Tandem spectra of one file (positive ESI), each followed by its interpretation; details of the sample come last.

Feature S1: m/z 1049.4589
133.0648=26 "C9H9O+"
137.0597=100 "C8H9O2+"
138.0629=8
151.0753=9 "C9H11O2+"
163.0752=54 "C10H11O2+"
203.1064=7 "C13H15O2+"
295.1326=20 "C19H19O3+"
327.1588=41 "C20H23O4+"
328.1619=10
345.1692=6 "C20H25O5+"
Which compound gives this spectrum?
Best ion formula, uncertain: C52H73O22+. Confidence 0.89. Retention time: 159 s.
Structure candidates for C26H36O11 [2M+H]+, most likely first: Secoisolariciresinol monoglucoside, COc1cc(CC(CO)C(COC2OC(CO)C(O)C(O)C2O)Cc2ccc(O)c(OC)c2)ccc1O, p=0.30; COc1cc(CC(CO)C(CO)Cc2ccc(OC3OC(CO)C(O)C(O)C3O)c(OC)c2)ccc1O, p=0.03; other, p=0.67

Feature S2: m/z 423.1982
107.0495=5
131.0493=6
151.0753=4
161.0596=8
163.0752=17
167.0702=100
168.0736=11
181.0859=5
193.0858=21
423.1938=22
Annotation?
By mass alone: 107.0495 C7H7O+. Tentative formulas, best first: C17H31N2O10+ (100% of fragment height). Retention time: 159 s.

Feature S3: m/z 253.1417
99.0445=10 "C5H7O2+"
107.0871=6
109.0651=17 "C7H9O+"
111.0808=6 "C7H11O+"
125.0599=6 "C7H9O2+"
135.0805=6
207.0993=12 "C10H16NaO3+ (C2H6O lost)"
209.1171=7
235.1326=10
253.1409=100 "C12H22NaO4+ precursor"
Best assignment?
Best ion formula, uncertain: C12H22NaO4+. The call may need more than this one scan. Confidence 0.60. Retention time: 159 s.

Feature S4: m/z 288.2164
99.0445=89 "C5H7O2+"
109.0650=78 "C7H9O+"
111.0809=57 "C7H11O+"
119.0871=58
137.0960=58 "C9H13O+"
149.0961=65 "C10H13O+"
167.1090=62
207.1378=88 "C13H19O2+ (C2H11NO2 lost)"
225.1480=100 "C13H21O3+ (C2H9NO lost)"
253.1428=75
Identity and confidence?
Composition C15H30NO4+; not identified further. This scan alone may not settle the call. Confidence 0.93. Retention time: 162 s.

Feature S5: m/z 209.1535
95.0859=19 "C7H11+"
99.0444=21 "C5H7O2+"
107.0858=26 "C8H11+"
109.1014=48 "C8H13+"
121.1013=18 "C9H13+ (C4H8O2 lost)"
133.1011=58 "C10H13+ (C3H8O2 lost)"
135.1167=41 "C10H15+ (C3H6O2 lost)"
137.0960=45 "C9H13O+ (C4H8O lost)"
151.1116=22 "C10H15O+ (C3H6O lost)"
167.0701=100
Annotation?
Composition C13H21O2+; not identified further. Confidence 1.00. Retention time: 163 s.

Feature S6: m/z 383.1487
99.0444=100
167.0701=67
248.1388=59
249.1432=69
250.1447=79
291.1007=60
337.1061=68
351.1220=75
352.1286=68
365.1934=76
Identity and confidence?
Precursor loses CH4O to 351.1220. By mass alone: 99.0444 C5H7O2+. Retention time: 164 s.

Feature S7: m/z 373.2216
95.0859=18 "C7H11+"
109.1014=74 "C8H13+"
119.0857=36 "C9H11+"
133.1011=19 "C10H13+"
135.1167=100 "C10H15+"
137.0959=14 "C9H13O+"
175.1480=56 "C13H19+"
177.0908=18 "C11H13O2+"
193.1585=70 "C13H21O+"
211.1690=58 "C13H23O2+"
Best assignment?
Likely formula C19H32O7 ([M+H]+, ion C19H33O7+). Class: Fatty Acyls. Confidence 0.98. Retention time: 164 s.
Structure candidates for C19H32O7 [M+H]+, most likely first: CC1=CC(=O)CC(C)(C)C1CCC(C)OC1OC(CO)C(O)C(O)C1O, p=0.12; other, p=0.88

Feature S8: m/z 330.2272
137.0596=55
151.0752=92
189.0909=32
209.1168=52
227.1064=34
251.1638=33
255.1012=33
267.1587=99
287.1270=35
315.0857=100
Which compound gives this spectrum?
Likely formula C17H28O5 ([M+NH4]+, ion C17H32NO5+). Retention time: 164 s.

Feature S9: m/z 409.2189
95.0496=3 "C6H7O+"
99.0445=4 "C5H7O2+"
107.0858=3 "C8H11+"
109.0650=4 "C7H9O+"
123.0807=3
125.0977=4
153.0929=3
391.2094=11 "C20H32NaO6+ (H2O lost)"
392.2115=3
409.2196=100 "C20H34NaO7+ precursor"
Annotation?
Likely formula C20H34O7 ([M+Na]+, ion C20H34NaO7+). Confidence 0.86. Retention time: 165 s.

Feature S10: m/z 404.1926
99.0444=3
151.0751=2
161.0598=3
163.0753=5 "C10H11O2+"
167.0702=33 "C9H11O3+"
168.0734=3
193.0858=8 "C11H13O3+"
272.1502=100 "C14H18N5O+"
273.1533=20
404.1924=10 "C19H26N5O5+ precursor"
Best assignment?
Likely formula C19H25N5O5 ([M+H]+, ion C19H26N5O5+). Confidence 0.85. Retention time: 166 s.
Structure candidates for C19H25N5O5 [M+H]+, most likely first: CCCCCC(=O)Cc1cnc2c3ncn(C4OC(CO)C(O)C4O)c3ncn12 (in silico), p=0.18; Nc1nc(C#CCCCC2(O)CCC2)nc2c1ncn2C1OC(CO)C(O)C1O, p=0.03; other, p=0.79

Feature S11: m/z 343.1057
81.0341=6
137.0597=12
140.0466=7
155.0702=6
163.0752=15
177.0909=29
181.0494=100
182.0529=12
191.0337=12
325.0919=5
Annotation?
Tentative formulas, best first: C14H20N2O6P+ (96% of fragment height); C12H23O9S+ (90% of fragment height). If right, neutral C14H19N2O6P, [M+H]+. Assuming C14H20N2O6P+: main product ions: 177.0909 C11H13O2+, 163.0752 C10H11O2+, 155.0702 C8H11O3+, 140.0466 C3H11NO3P+, 137.0597 C8H9O2+, 81.0341 C5H5O+. Retention time: 166 s.

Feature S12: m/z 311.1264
151.0389=26 "C8H7O3+"
211.0752=38 "C14H11O2+"
219.0803=13 "C16H11O+ (C3H8O3 lost)"
225.0911=11 "C15H13O2+ (C4H6O2 lost)"
237.0907=100 "C16H13O2+ (C3H6O2 lost)"
238.0940=21
249.0908=11 "C17H13O2+ (C2H6O2 lost)"
275.1060=16 "C19H15O2+ (2 H2O lost)"
293.1158=13
311.1274=18 "C19H19O4+ precursor"
Identity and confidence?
Best ion formula, uncertain: C19H19O4+. This scan alone may not settle the call. Confidence 0.57. Retention time: 166 s.
Structure candidates for C19H18O4 [M+H]+, most likely first: O=C1CCc2ccc(O)c(c2)-c2cc(ccc2O)CCC2OC12, p=0.10; O=C1C=CCCc2ccc(O)c(c2)-c2cc(ccc2O)CC1O, p=0.04; other, p=0.86

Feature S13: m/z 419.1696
167.0701=52 "C9H11O3+"
173.0595=20 "C11H9O2+"
205.0856=28 "C12H13O3+"
217.0857=26 "C13H13O3+"
247.0962=14 "C14H15O4+"
315.0857=59 "C17H15O6+"
316.0894=13
330.1093=100 "C18H18O6+•"
331.1131=28
383.1483=16 "C22H23O6+ (2 H2O lost)"
Identity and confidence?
[M+H]+ of C22H26O8; probably syringaresinol, COc1cc(C2OCC3C(c4cc(OC)c(O)c(OC)c4)OCC23)cc(OC)c1O or a near isomer. Confidence 0.79. Retention time: 167 s.
Structure candidates for C22H26O8 [M+H]+, most likely first: syringaresinol, COc1cc(C2OCC3C(c4cc(OC)c(O)c(OC)c4)OCC23)cc(OC)c1O, p=0.43; other, p=0.57

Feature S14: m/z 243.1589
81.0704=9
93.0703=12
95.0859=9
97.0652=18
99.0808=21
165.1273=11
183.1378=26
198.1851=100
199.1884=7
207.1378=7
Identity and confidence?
Likely formula C13H22O4 ([M+H]+, ion C13H23O4+). Much of the strong signal is not assigned to this ion. Retention time: 169 s.

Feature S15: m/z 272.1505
95.0860=2 "C7H11+"
109.0650=2 "C7H9O+"
130.0499=3
173.0696=10 "C8H7N5+•"
174.0773=10 "C8H8N5+ (C6H10O lost)"
191.1067=2
219.1020=3
237.1117=2
245.0694=2
272.1502=100 "C14H18N5O+ precursor"
Annotation?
[M+H]+ of C14H17N5O; best candidate, uncertain: 1,N6-4-Oxo-(2E)-nonenal-adenine, CCCCCC(=O)Cc1cnc2c3[nH]cnc3ncn12. Confidence 0.68. Retention time: 169 s.
Structure candidates for C14H17N5O [M+H]+, most likely first: 1,N6-4-Oxo-(2E)-nonenal-adenine, CCCCCC(=O)Cc1cnc2c3[nH]cnc3ncn12, p=0.68; other, p=0.32

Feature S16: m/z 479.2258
107.0494=100 "C7H7O+"
108.0527=9
131.0491=6 "C9H7O+"
133.0648=20 "C9H9O+"
137.0596=10 "C8H9O2+"
147.0803=9 "C10H11O+"
149.0597=8 "C9H9O2+"
187.1116=24 "C13H15O+"
281.1537=7 "C19H21O2+"
317.0649=5
What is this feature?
[M+H]+ of C25H34O9; a weak lead is OCC1OC(OC(CCc2ccc(O)cc2)CC(O)CCc2ccc(O)cc2)C(O)C(O)C1O or something close to it. Confidence 0.52. Retention time: 169 s.
Structure candidates for C25H34O9 [M+H]+, most likely first: OCC1OC(OC(CCc2ccc(O)cc2)CC(O)CCc2ccc(O)cc2)C(O)C(O)C1O, p=0.19; other, p=0.81

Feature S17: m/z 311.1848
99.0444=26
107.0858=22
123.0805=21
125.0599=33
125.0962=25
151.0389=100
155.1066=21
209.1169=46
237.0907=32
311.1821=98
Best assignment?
Tentative formulas, best first: C17H27O5+ (90% of fragment height). Assuming C17H27O5+: peaks explained: 209.1169 C12H17O3+, 155.1066 C9H15O2+, 151.0389 C8H7O3+, 125.0599 C7H9O2+, 107.0858 C8H11+, 99.0444 C5H7O2+. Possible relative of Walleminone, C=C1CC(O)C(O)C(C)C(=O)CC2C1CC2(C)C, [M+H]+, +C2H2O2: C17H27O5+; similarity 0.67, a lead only. Retention time: 169 s.

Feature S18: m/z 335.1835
95.0496=3 "C6H7O+"
99.0445=4 "C5H7O2+"
107.0870=3
109.0651=4 "C7H9O+"
123.0821=3
125.0963=3
207.1377=4 "C13H19O2+"
251.1253=5 "C12H20NaO4+ (C5H8O lost)"
317.1781=3
335.1824=100 "C17H28NaO5+ precursor"
Annotation?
Likely formula C17H28O5 ([M+Na]+, ion C17H28NaO5+). This scan alone may not settle the call. Confidence 0.73. Retention time: 170 s.

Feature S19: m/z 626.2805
107.0494=100 "C7H7O+"
108.0527=8
115.0392=11 "C5H7O3+"
133.0648=64 "C9H9O+"
149.0597=10 "C9H9O2+"
177.0909=14 "C11H13O2+"
191.1064=14 "C12H15O2+"
297.1481=32 "C19H21O3+"
298.1516=7
315.1587=17 "C19H23O4+"
Annotation?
[M+NH4]+ of C30H40O13; a weak lead is O=C(CCc1ccc(O)cc1)CC(CCc1ccc(O)cc1)OC1OCC(O)C(OC2OC(CO)C(O)C(O)C2O)C1O or something close to it. Class: Diarylheptanoids. Confidence 0.53. Retention time: 170 s.
Structure candidates for C30H40O13 [M+NH4]+, most likely first: O=C(CCc1ccc(O)cc1)CC(CCc1ccc(O)cc1)OC1OC(CO)C(O)C(O)C1OC1OCC(O)(CO)C1O, p=0.05; O=C(CCc1ccc(O)cc1)CC(CCc1ccc(O)cc1)OC1OC(COC2OC(CO)C(O)C2O)C(O)C(O)C1O, p=0.04; O=C(CCc1ccc(O)cc1)CC(CCc1ccc(O)cc1)OC1OC(COC2OCC(O)(CO)C2O)C(O)C(O)C1O, p=0.04; O=C(CCc1ccc(O)cc1)CC(CCc1ccc(O)cc1)OC1OCC(O)C(OC2OC(CO)C(O)C(O)C2O)C1O, p=0.03; other, p=0.84

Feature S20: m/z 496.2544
107.0495=100 "C7H7O+"
108.0527=9
133.0648=20 "C9H9O+"
147.0804=10 "C10H11O+"
151.0390=14 "C8H7O3+"
161.0960=6 "C11H13O+"
181.0493=6 "C9H9O4+"
187.1116=22 "C13H15O+"
281.1535=19
282.1570=5
Best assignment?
[M+NH4]+ of C25H34O9; a weak lead is OCC1OC(OC(CCc2ccc(O)cc2)CC(O)CCc2ccc(O)cc2)C(O)C(O)C1O or something close to it. Confidence 0.52. Retention time: 171 s.
Structure candidates for C25H34O9 [M+NH4]+, most likely first: OCC1OC(OC(CCc2ccc(O)cc2)CC(O)CCc2ccc(O)cc2)C(O)C(O)C1O, p=0.52; OCC1OC(OC(CCc2ccc(O)cc2)C(O)CCCc2ccc(O)cc2)C(O)C(O)C1O, p=0.06; other, p=0.42

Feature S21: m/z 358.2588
95.0860=52 "C7H11+"
99.0445=100 "C5H7O2+"
109.0651=67 "C7H9O+"
125.0963=56
127.0755=67 "C7H11O2+"
135.0804=51
137.0599=65 "C8H9O2+"
153.0909=56 "C9H13O2+"
277.1795=46 "C17H25O3+ (C2H11NO2 lost)"
295.1897=68 "C17H27O4+ (C2H9NO lost)"
Best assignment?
Best ion formula, uncertain: C19H36NO5+. This scan alone may not settle the call. Confidence 0.70. Retention time: 171 s.

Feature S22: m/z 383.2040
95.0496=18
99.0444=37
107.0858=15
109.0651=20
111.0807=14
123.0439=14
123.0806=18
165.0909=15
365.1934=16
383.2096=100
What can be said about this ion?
Precursor loses H2O to 365.1934. Tentative formulas, best first: C24H31O2S+ (91% of fragment height); C18H32NaO7+ (91% of fragment height). Assuming C24H31O2S+: assigned ions: 365.1934 C24H29OS+, 165.0909 C10H13O2+, 123.0439 C7H7O2+, 111.0807 C7H11O+, 109.0651 C7H9O+, 107.0858 C8H11+, 99.0444 C5H7O2+, 95.0496 C6H7O+. Retention time: 171 s.

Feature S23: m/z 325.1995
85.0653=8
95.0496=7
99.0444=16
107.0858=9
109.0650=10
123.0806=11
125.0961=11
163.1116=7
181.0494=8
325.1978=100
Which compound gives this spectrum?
By mass alone: 109.0650 C7H9O+, 107.0858 C8H11+, 99.0444 C5H7O2+, 95.0496 C6H7O+, 85.0653 C5H9O+. Tentative formulas, best first: C18H29O5+ (96% of fragment height). Retention time: 172 s.

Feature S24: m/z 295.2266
95.0859=17 "C7H11+"
99.0444=33 "C5H7O2+"
99.0808=20 "C6H11O+"
107.0494=48 "C7H7O+"
125.0961=20
133.0648=100 "C9H9O+"
133.1011=17 "C10H13+"
173.1323=21
237.0907=32
279.1368=30
Which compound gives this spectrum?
Likely formula C18H30O3 ([M+H]+, ion C18H31O3+). Confidence 0.87. Retention time: 172 s.

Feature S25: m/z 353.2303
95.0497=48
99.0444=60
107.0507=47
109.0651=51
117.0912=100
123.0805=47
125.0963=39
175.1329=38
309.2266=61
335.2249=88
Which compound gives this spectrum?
By mass alone: 117.0912 C6H13O2+, 109.0651 C7H9O+, 99.0444 C5H7O2+, 95.0497 C6H7O+. Retention time: 172 s.

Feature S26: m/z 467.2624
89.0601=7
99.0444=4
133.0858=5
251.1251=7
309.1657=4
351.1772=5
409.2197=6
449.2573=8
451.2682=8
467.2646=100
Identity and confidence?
By mass alone: 133.0858 C6H13O3+, 99.0444 C5H7O2+, 89.0601 C4H9O2+. Retention time: 173 s.

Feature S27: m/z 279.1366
107.0494=67 "C7H7O+"
123.0419=12
133.0648=22 "C9H9O+"
185.0960=16 "C13H13O+ (C6H6O lost)"
211.0752=15 "C14H11O2+ (C5H8 lost)"
223.0752=18 "C15H11O2+ (C4H8 lost)"
237.0907=30 "C16H13O2+ (C3H6 lost)"
258.0827=16
261.1266=29 "C19H17O+ (H2O lost)"
279.1366=100 "C19H19O2+ precursor"
Which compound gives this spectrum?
Best ion formula, uncertain: C19H19O2+. This scan alone may not settle the call. Confidence 0.90. Retention time: 174 s.

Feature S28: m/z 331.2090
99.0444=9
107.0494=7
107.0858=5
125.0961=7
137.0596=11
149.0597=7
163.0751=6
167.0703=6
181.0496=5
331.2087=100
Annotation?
Composition C15H32NaO6+; not identified further. Another ion of the same compound would help confirm this. Retention time: 174 s.

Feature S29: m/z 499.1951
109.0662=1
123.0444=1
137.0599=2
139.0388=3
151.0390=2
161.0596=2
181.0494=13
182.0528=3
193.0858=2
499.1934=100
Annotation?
By mass alone: 123.0444 C7H7O2+. Retention time: 175 s.

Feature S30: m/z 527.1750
81.0340=2
140.0466=3
153.0545=6 "C8H9O3+"
155.0701=4 "C8H11O3+"
181.0493=100 "C9H9O4+"
182.0527=12
185.0806=14 "C9H13O4+"
199.0599=6 "C9H11O5+"
325.0913=6 "C15H17O8+"
What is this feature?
[M+H]+ of C24H30O13; a weak lead is COc1cc(C(=O)OCC2OC(Oc3cc(OC)c(OC)c(OC)c3)C(O)C(O)C2O)cc(OC)c1O or something close to it. Class: Tannins. Confidence 0.53. Retention time: 175 s.
Structure candidates for C24H30O13 [M+H]+, most likely first: COc1cc(C(=O)OCC2OC(Oc3cc(OC)c(OC)c(OC)c3)C(O)C(O)C2O)cc(OC)c1O, p=0.12; COc1cc(OC)c(OC2OC(COC(=O)c3cc(OC)c(O)c(OC)c3)C(O)C(O)C2O)c(OC)c1 (in silico), p=0.04; other, p=0.84

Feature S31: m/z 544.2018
140.0466=2
153.0545=5 "C8H9O3+"
155.0701=4 "C8H11O3+"
181.0493=100 "C9H9O4+"
182.0527=11
185.0806=20 "C9H13O4+"
186.0839=2
199.0599=8 "C9H11O5+"
325.0913=6 "C15H17O8+"
343.1018=4 "C15H19O9+"
Annotation?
[M+NH4]+ of C24H30O13; a weak lead is COc1cc(C(=O)OCC2OC(Oc3cc(OC)c(OC)c(OC)c3)C(O)C(O)C2O)cc(OC)c1O or something close to it. Class: Tannins. Confidence 0.53. Retention time: 175 s.
Structure candidates for C24H30O13 [M+NH4]+, most likely first: COc1cc(C(=O)OCC2OC(Oc3cc(OC)c(OC)c(OC)c3)C(O)C(O)C2O)cc(OC)c1O, p=0.38; other, p=0.62

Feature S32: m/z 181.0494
85.0289=6 "C4H5O2+ (C5H4O2 lost)"
95.0496=7 "C6H7O+ (C3H2O3 lost)"
97.0652=4 "C6H9O+ (C3O3 lost)"
110.0365=4 "C6H6O2+•"
123.0442=6 "C7H7O2+ (C2H2O2 lost)"
125.0598=4 "C7H9O2+ (C2O2 lost)"
153.0545=4 "C8H9O3+ (CO lost)"
156.1382=11
171.0650=20
181.0494=100 "C9H9O4+ precursor"
What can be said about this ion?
Composition C9H9O4+; not identified further. May be an in-source fragment. Confidence 1.00. Retention time: 176 s.

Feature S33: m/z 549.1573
95.0506=2
123.0807=2
149.0979=2
181.0493=27 "C9H9O4+"
182.0531=2
189.1302=3
207.1386=4 "C13H19O2+"
220.0342=3 "C9H9NaO5+•"
369.1752=2
549.1559=100 "C24H30NaO13+ precursor"
What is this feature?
Likely formula C24H30O13 ([M+Na]+, ion C24H30NaO13+). This scan alone may not settle the call. Confidence 0.84. Retention time: 176 s.

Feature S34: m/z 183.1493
85.0652=10 "C5H9O+ (C5H10N2 lost)"
95.0495=15 "C6H7O+ (C4H12N2 lost)"
100.0760=35 "C5H10NO+ (C5H9N lost)"
123.0441=17
125.0597=13
153.0544=25
154.0623=7
156.1382=100 "C9H18NO+ (HCN lost)"
157.1417=12
183.1494=14 "C10H19N2O+ precursor"
Annotation?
Likely formula C10H18N2O ([M+H]+, ion C10H19N2O+). Confidence 0.81. Retention time: 176 s.

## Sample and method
Listed for the study as a whole: Homo sapiens, environmental samples
Acquired on: Orbitrap (Q-Exactive)
Study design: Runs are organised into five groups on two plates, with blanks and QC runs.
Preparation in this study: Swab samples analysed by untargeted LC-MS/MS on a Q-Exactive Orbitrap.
Material: swab
MassIVE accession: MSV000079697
